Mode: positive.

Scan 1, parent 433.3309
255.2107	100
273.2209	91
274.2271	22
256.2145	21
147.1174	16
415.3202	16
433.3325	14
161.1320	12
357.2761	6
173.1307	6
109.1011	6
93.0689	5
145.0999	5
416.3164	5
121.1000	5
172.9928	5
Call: Tentatively Barbourgenin, CC1C2C(CC3C4CCC5CC(O)CCC5(C)C4CCC32C)OC12CCC(CO)CO2 or a related isomer (C27H44O4, [M+H]+). (p = 0.50). RT = 7.5 min.
Fragment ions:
  433.3325 C27H45O4+ (precursor)
  415.3202 C27H43O3+ loss of H2O
  273.2209 C19H29O+
  255.2107 C19H27+
  161.1320 C12H17+
  147.1174 C11H15+
  109.1011 C8H13+

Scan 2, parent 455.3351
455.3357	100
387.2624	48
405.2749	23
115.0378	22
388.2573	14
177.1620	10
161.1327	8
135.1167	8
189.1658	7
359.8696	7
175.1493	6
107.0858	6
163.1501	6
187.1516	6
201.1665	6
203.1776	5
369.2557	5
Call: Ion formula probably C24H48NaO6+. This scan alone may not settle the call. RT = 7.7 min

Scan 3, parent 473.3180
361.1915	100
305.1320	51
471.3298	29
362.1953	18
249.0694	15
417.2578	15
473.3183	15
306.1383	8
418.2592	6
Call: Likely formula C29H45O3P ([M+H]+, ion C29H46O3P+). RT = 9.6 min

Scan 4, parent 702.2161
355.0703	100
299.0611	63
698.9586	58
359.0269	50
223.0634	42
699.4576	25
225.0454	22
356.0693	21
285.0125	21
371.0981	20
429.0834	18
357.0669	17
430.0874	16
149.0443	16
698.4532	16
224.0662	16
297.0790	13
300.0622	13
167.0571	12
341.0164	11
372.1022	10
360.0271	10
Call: Reads as siloxane background ion. (p = 0.95). RT = 9.9 min

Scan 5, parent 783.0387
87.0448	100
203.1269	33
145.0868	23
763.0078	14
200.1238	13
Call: Small ions: 145.0868 C7H13O3+, 87.0448 C4H7O2+. RT = 10.3 min

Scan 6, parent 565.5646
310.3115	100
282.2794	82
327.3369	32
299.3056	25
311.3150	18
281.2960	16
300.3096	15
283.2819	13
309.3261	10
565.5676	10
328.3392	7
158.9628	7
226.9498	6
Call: Likely N-[2-(hexadecanoylamino)ethyl]octadecanamide, CCCCCCCCCCCCCCCCCC(=O)NCCNC(=O)CCCCCCCCCCCCCCC or a close isomer (C36H72N2O2, [M+H]+). Class: Fatty Acyls. (p = 0.73). RT = 10.6 min.
Fragment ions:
  565.5676 C36H73N2O2+ (precursor)
  327.3369 C20H43N2O+
  310.3115 C20H40NO+
  309.3261 C20H41N2+
  299.3056 C18H39N2O+
  282.2794 C18H36NO+
  281.2960 C18H37N2+
Ranked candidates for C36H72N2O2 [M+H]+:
  N-[2-(hexadecanoylamino)ethyl]octadecanamide, CCCCCCCCCCCCCCCCCC(=O)NCCNC(=O)CCCCCCCCCCCCCCC 0.73
  none of these 0.27

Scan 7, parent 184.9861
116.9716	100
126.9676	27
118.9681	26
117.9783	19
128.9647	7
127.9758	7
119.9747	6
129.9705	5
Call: Reads as inorganic or metal-containing ion. (p = 0.80). RT = 11.2 min

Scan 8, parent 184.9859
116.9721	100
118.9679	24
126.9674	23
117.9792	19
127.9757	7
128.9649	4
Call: Reads as inorganic or metal-containing ion. (p = 0.80). RT = 11.7 min

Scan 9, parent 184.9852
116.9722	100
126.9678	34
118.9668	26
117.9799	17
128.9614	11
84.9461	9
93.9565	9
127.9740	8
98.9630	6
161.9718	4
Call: Reads as inorganic or metal-containing ion. (p = 0.80). RT = 11.8 min

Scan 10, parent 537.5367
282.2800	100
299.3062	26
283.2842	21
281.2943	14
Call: Tentatively N-[2-(hexadecanoylamino)ethyl]hexadecanamide, CCCCCCCCCCCCCCCC(=O)NCCNC(=O)CCCCCCCCCCCCCCC or a related isomer (C34H68N2O2, [M+H]+). Class: Fatty Acyls. (p = 0.68). RT = 11.9 min.
Fragment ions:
  299.3062 C18H39N2O+
  282.2800 C18H36NO+
  281.2943 C18H37N2+
Ranked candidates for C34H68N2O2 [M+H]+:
  N-[2-(hexadecanoylamino)ethyl]hexadecanamide, CCCCCCCCCCCCCCCC(=O)NCCNC(=O)CCCCCCCCCCCCCCC 0.68
  none of these 0.32

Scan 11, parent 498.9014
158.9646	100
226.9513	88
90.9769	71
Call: Reads as salt cluster ion (C7H3O10F6Na6+). (p = 0.96). RT = 12.3 min

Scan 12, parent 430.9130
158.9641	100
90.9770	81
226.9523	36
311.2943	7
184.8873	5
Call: Reads as inorganic or metal-containing ion. (p = 0.80). RT = 12.3 min

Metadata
Species: Mus musculus
Acquired on: maXis
Preparation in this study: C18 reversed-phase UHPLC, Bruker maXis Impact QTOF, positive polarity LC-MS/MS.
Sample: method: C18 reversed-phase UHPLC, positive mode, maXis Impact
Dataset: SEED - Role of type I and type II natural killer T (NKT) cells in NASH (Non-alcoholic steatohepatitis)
